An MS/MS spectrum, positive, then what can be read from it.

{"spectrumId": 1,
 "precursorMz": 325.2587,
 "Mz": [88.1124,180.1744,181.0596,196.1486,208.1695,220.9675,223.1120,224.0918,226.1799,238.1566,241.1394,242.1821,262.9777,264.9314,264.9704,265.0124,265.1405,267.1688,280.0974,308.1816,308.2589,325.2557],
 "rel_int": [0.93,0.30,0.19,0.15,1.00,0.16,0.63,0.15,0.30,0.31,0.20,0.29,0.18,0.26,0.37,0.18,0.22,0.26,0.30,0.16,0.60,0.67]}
Low-mass fragments fit 88.1124 C5H14N+. Observed at 350 s.

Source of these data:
Run type: standard
Method: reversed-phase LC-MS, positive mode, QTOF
Material: lipid standards
Title: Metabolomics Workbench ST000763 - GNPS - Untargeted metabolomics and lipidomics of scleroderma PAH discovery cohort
